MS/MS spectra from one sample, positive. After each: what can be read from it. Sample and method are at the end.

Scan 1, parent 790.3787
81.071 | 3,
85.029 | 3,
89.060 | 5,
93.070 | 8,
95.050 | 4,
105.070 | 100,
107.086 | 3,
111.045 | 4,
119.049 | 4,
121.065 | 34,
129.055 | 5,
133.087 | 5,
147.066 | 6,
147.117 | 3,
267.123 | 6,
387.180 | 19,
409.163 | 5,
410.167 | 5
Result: C44H56NO12+; most likely C22H26O6 as [2M+NH4]+. No structure assigned. This ion alone may not settle the call. Estimated probability 0.87. Observed at 9.0 min.
Annotated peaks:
93.070 C7H9+
105.070 C8H9+
121.065 C8H9O+
129.055 C6H9O3+
147.066 C6H11O4+
267.123 C14H19O5+
387.180 C22H27O6+
410.167 C16H28NO11+

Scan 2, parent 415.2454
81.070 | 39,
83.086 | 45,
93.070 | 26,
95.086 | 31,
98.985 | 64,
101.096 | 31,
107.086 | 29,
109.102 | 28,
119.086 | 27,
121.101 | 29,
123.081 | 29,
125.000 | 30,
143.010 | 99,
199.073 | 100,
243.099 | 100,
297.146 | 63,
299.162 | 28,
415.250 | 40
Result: Tentatively bis(2-butoxyethyl) 2-(3-hydroxybutoxy)ethyl phosphate, CCCCOCCOP(=O)(OCCOCCCC)OCCOCCC(C)O (C18H39O8P, [M+H]+). Class: Organic phosphoric acids and derivatives. Estimated probability 0.55. Observed at 9.0 min.
Possible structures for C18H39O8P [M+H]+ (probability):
bis(2-butoxyethyl) 2-(3-hydroxybutoxy)ethyl phosphate, CCCCOCCOP(=O)(OCCOCCCC)OCCOCCC(C)O 0.55
bis(2-butoxyethyl) 2-(4-hydroxybutoxy)ethyl phosphate, CCCCOCCOP(=O)(OCCOCCCC)OCCOCCCCO 0.10
bis(2-butoxyethyl) 2-(1-hydroxybutoxy)ethyl phosphate, CCCCOCCOP(=O)(OCCOCCCC)OCCOC(O)CCC 0.05
bis(2-butoxyethyl) 2-(2-hydroxybutoxy)ethyl phosphate, CCCCOCCOP(=O)(OCCOCCCC)OCCOCC(O)CC (in silico) 0.04
other 0.26
Annotated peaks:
81.070 C6H9+
83.086 C6H11+
93.070 C7H9+
95.086 C7H11+
98.985 H4O4P+
101.096 C6H13O+
107.086 C8H11+
109.102 C8H13+
119.086 C9H11+
125.000 C2H6O4P+
143.010 C2H8O5P+
199.073 C6H16O5P+
243.099 C8H20O6P+
297.146 C12H26O6P+
299.162 C12H28O6P+
415.250 C18H40O8P+ precursor

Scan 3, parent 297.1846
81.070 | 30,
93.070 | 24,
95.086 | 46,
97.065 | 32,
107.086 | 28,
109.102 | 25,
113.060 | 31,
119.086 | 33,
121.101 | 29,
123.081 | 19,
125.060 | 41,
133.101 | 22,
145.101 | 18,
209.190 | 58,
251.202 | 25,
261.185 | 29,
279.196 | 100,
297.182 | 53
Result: Fragments with one fitting formula: 145.101 C11H13+, 125.060 C7H9O2+, 119.086 C9H11+, 113.060 C6H9O2+, 109.102 C8H13+, 107.086 C8H11+, 97.065 C6H9O+, 95.086 C7H11+, 93.070 C7H9+, 81.070 C6H9+. Observed at 9.1 min.

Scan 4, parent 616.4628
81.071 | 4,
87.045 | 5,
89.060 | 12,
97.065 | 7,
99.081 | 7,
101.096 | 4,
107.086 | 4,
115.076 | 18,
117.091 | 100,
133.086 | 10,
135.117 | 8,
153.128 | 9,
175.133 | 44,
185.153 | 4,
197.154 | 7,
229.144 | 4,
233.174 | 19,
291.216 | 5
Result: Likely PPG (10), CC(O)COC(C)COC(C)COC(C)COC(C)COC(C)COC(C)COC(C)COC(C)COC(C)CO or a close isomer (C30H62O11, [M+NH4]+). Class: Organooxygen compounds. Estimated probability 0.87. Observed at 9.1 min.
Possible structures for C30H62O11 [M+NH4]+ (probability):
PPG (10), CC(O)COC(C)COC(C)COC(C)COC(C)COC(C)COC(C)COC(C)COC(C)COC(C)CO 0.46
CC(O)COC(C)COC(C)COC(C)COC(C)COCC(C)OCC(C)OCC(C)OCC(C)OCC(C)O 0.05
other 0.49
Annotated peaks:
81.071 C6H9+
87.045 C4H7O2+
89.060 C4H9O2+
97.065 C6H9O+
99.081 C6H11O+
101.096 C6H13O+
107.086 C8H11+
115.076 C6H11O2+
117.091 C6H13O2+
135.117 C10H15+
153.128 C10H17O+
175.133 C9H19O3+
197.154 C12H21O2+
233.174 C12H25O4+
291.216 C15H31O5+

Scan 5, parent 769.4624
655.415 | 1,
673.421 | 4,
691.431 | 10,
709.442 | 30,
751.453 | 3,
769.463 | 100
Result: Mass differences fit H2O to 751.453, C2H4O2 to 709.442. Observed at 9.1 min.

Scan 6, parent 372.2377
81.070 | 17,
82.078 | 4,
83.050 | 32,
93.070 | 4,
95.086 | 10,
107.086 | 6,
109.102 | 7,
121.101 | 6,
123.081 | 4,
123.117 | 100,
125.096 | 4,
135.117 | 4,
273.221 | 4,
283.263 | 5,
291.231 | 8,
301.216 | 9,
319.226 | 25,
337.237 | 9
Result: Formula candidates: C19H34NO6+ 0.56. If C19H34NO6+: peaks explained: 135.117 C10H15+, 125.096 C8H13O+, 123.117 C9H15+, 109.102 C8H13+, 107.086 C8H11+, 95.086 C7H11+, 93.070 C7H9+, 83.050 C5H7O+, 81.070 C6H9+. Observed at 9.3 min.

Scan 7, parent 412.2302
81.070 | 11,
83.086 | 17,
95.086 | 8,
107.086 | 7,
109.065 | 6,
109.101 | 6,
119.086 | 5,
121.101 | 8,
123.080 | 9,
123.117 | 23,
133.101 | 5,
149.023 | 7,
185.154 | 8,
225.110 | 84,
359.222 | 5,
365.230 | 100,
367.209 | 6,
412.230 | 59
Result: Fragments with one fitting formula: 149.023 C8H5O3+, 123.117 C9H15+, 109.101 C8H13+, 109.065 C7H9O+, 107.086 C8H11+, 95.086 C7H11+, 83.086 C6H11+, 81.070 C6H9+. Formula candidates: C19H33F3NO5+ 0.22. Observed at 9.3 min.

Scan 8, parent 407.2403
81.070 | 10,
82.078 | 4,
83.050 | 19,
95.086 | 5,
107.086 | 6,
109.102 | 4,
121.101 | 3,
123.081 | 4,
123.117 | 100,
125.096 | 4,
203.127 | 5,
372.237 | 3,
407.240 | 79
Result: C21H36NaO6+; most likely C21H36O6 as [M+Na]+. No structure assigned. This ion alone may not settle the call. Estimated probability 0.74. Observed at 9.3 min.
Annotated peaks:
81.070 C6H9+
83.050 C5H7O+
95.086 C7H11+
107.086 C8H11+
123.117 C9H15+
125.096 C8H13O+
203.127 C10H19O4+
407.240 C21H36NaO6+ precursor

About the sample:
Source given for the study: environmental samples
MS platform: Q Exactive
Preparation in this study: Seawater spiked with xenobiotics, stored at pH 2 or pH 7 for 20 h, solid phase extraction on PPL resin, LC-MS on Q Exactive.
Material: seawater extracted on PPL resin
Time: 20 h
Storage ph: 7
Treatment: xenobiotic mix spike
Dose: 1 ng
Setting: coastal seawater pier
Title: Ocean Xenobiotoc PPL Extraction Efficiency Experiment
